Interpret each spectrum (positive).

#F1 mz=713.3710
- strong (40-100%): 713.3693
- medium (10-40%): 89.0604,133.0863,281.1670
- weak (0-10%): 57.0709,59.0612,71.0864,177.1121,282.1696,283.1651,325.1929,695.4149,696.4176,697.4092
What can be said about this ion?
Fragments with one fitting formula: 89.0604 C4H9O2+, 71.0864 C5H11+, 59.0612 C2H7N2+, 57.0709 C4H9+. Formula: undetermined. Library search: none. RT 208 s.

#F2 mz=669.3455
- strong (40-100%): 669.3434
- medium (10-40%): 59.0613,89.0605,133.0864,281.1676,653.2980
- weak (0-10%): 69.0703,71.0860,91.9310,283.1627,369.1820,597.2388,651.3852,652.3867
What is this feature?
Ion formula C32H54NaO13+; adduct and structure open. Another ion of the same compound would help confirm this. RT 215 s.

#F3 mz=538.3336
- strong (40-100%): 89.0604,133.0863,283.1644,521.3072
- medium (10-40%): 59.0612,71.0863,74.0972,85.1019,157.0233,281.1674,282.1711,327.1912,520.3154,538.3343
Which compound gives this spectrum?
Mass differences fit NH3 to 521.3072. Ranked ion formulas (unconfirmed): C24H48N3O10+ (score 0.53, explains 85%). If C24H48N3O10+: main product ions: 521.3072 C24H45N2O10+, 282.1711 C15H24NO4+, 281.1674 C18H21N2O+, 133.0863 C6H13O3+, 89.0604 C4H9O2+, 85.1019 C6H13+, 74.0972 C4H12N+, 71.0863 C5H11+, 59.0612 C2H7N2+. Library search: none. RT 216 s.

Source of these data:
Acquired on: Q-Exactive
Preparation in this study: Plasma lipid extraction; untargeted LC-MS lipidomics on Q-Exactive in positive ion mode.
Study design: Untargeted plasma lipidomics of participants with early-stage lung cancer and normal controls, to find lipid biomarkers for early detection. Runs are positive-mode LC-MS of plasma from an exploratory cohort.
Run type: pooled QC
Study: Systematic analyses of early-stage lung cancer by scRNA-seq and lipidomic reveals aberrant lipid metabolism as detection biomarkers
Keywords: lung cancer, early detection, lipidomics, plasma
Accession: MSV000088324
